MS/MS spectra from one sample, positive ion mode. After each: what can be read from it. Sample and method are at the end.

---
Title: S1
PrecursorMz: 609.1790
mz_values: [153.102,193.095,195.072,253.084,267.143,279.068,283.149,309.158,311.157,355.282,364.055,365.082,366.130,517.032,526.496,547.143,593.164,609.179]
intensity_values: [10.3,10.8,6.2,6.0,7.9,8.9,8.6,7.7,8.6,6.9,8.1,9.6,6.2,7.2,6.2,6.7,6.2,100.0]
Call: Tentative composition C26H34NaO15+. This spectrum alone may not be enough to confirm it. RT 2.3 min.

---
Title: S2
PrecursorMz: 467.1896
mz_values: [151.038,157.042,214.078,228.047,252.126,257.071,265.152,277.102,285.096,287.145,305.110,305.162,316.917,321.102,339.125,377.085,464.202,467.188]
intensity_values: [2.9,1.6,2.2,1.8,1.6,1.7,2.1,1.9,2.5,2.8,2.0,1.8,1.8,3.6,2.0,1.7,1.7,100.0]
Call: Tentative composition C21H32NaO10+. A better scan would help confirm this. RT 2.3 min.

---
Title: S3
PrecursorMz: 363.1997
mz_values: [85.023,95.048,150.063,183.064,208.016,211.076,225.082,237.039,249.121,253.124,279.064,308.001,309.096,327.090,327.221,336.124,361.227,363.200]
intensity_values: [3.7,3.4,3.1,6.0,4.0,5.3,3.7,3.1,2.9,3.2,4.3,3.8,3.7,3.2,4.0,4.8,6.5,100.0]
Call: Tentative composition C15H32NaO8+. This ion alone may not settle the call. RT 2.3 min.

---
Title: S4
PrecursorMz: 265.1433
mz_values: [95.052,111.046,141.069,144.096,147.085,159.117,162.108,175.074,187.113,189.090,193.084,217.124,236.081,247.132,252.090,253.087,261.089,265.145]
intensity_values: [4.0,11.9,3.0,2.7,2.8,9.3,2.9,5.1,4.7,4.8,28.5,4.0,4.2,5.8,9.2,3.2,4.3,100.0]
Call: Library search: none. Formula: undetermined. Neutral losses: H2O to 247.132. Low-mass fragments fit 159.117 C12H15+. RT 2.3 min.

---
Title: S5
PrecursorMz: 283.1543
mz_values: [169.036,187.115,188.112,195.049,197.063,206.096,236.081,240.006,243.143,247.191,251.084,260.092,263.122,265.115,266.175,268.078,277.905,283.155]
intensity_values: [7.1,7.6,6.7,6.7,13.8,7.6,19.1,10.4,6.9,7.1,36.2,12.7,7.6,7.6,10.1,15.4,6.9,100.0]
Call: The ion is C15H23O5+. A better scan would help confirm this. Some main peaks are unassigned, so the spectrum may be mixed. RT 2.3 min.

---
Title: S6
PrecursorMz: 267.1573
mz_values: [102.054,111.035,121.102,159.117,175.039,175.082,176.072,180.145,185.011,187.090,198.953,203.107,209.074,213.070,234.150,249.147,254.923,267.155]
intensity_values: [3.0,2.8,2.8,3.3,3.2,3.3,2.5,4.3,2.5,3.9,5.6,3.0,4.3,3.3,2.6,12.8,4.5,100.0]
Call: Tentative composition C13H24NaO4+. A better scan would help confirm this. RT 2.4 min.

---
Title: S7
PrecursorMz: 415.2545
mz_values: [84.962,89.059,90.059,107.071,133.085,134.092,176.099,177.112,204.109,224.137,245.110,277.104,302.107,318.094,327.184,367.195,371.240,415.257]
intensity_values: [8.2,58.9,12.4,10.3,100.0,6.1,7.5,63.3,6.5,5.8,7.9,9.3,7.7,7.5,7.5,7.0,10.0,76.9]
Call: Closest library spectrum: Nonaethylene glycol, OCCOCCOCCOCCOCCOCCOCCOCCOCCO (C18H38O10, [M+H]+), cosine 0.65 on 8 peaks; too weak to name it. Formula: undetermined. Low-mass fragments fit 89.059 C4H9O2+. Possible markers: 89.059 (polyethylene glycol unit). RT 2.4 min.

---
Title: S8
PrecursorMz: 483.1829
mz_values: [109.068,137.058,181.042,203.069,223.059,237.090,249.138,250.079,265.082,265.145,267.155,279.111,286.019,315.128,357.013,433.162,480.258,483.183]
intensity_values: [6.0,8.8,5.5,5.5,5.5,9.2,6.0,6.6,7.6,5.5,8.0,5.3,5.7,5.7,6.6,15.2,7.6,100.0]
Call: Tentative composition C21H32NaO11+. This ion alone may not settle the call. RT 2.4 min.

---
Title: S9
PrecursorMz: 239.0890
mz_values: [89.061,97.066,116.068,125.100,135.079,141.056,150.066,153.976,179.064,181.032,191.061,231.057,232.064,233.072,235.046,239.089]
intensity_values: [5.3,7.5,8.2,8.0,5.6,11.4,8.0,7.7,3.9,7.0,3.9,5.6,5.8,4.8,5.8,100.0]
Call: Tentative composition C10H16NaO5+. A better scan would help confirm this. RT 2.4 min.

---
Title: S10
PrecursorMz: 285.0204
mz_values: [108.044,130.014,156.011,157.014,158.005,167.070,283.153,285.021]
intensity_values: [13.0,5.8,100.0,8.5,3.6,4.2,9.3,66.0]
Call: [M+H]+ of C10H9ClN4O2S; best candidate, uncertain: Sulfachloropyridazine, Nc1ccc(S(=O)(=O)Nc2ccc(Cl)nn2)cc1. Class: Benzene and substituted derivatives. A better scan would help confirm this. RT 2.5 min.
Annotated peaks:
  108.044: C6H6NO+
  156.011: C6H6NO2S+
  285.021: C10H10ClN4O2S+ (precursor)
Structure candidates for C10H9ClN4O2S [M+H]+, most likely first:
  Sulfachloropyridazine, Nc1ccc(S(=O)(=O)Nc2ccc(Cl)nn2)cc1: 0.54
  Sulfaclozine, Nc1ccc(S(=O)(=O)Nc2cncc(Cl)n2)cc1: 0.30
  sulfachlorpyrazine, Nc1ccc(S(=O)(=O)Nc2cnc(Cl)cn2)cc1: 0.05
  not listed: 0.11

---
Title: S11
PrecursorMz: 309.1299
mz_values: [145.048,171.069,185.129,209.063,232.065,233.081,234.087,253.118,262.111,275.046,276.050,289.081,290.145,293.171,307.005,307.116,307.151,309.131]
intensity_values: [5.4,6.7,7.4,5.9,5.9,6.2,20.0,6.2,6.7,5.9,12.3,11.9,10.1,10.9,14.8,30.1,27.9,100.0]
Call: Tentative composition C14H22NaO6+. A better scan would help confirm this. RT 2.5 min.

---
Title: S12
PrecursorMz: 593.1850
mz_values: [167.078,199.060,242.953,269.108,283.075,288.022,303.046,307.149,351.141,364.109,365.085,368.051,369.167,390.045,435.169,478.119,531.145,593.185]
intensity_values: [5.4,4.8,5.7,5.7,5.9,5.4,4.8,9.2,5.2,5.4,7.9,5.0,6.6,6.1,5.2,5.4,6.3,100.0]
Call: Tentative composition C26H34NaO14+. This ion alone may not settle the call. RT 2.5 min.

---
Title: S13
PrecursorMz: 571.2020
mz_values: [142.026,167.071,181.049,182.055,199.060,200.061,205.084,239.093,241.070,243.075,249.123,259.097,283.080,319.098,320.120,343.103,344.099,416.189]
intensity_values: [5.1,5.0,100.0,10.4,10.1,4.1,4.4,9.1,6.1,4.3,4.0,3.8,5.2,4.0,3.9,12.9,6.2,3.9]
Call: Likely formula C26H34O14 ([M+H]+, ion C26H35O14+). Class: Tannins. A better scan would help confirm this. RT 2.5 min.
Annotated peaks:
  181.049: C9H9O4+
  199.060: C9H11O5+
  241.070: C11H13O6+
  283.080: C13H15O7+
  343.103: C15H19O9+

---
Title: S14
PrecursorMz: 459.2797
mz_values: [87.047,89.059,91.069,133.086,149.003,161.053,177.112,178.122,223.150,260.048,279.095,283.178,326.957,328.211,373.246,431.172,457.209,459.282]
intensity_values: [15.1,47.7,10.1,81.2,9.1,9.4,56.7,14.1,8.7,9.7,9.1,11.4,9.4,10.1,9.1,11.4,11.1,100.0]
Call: [M+H]+ of C20H42O11, probably decaethylene glycol, OCCOCCOCCOCCOCCOCCOCCOCCOCCOCCO. Class: Organooxygen compounds. RT 2.5 min.
Annotated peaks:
  89.059: C4H9O2+ (piece *CCOCCO)
  133.086: C6H13O3+ (piece *CCOCCOCCO)
  177.112: C8H17O4+ (piece *CCOCCOCCOCCO)
  459.282: C20H43O11+ (precursor)
Structure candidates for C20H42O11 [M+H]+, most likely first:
  decaethylene glycol, OCCOCCOCCOCCOCCOCCOCCOCCOCCOCCO: 0.82
  COC(COCCOCCOCCOCCOCCOCCOCCOCCO)OC: 0.04
  not listed: 0.14

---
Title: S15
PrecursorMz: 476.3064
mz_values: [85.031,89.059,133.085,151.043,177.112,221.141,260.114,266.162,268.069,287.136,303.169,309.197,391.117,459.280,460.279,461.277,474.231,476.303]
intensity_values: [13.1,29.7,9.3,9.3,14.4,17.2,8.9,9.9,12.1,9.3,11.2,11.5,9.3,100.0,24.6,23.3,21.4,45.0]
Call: [M+NH4]+ of C20H42O11, probably decaethylene glycol, OCCOCCOCCOCCOCCOCCOCCOCCOCCOCCO. A better scan would help confirm this. RT 2.5 min.
Annotated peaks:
  89.059: C4H9O2+ (piece *CCOCCO)
  177.112: C8H17O4+ (piece *CCOCCOCCOCCO)
  221.141: C13H19NO2+•
  459.280: C20H43O11+ (NH3 lost)
  476.303: C20H46NO11+ (precursor)
Structure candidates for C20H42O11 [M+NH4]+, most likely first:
  decaethylene glycol, OCCOCCOCCOCCOCCOCCOCCOCCOCCOCCO: 0.79
  not listed: 0.21
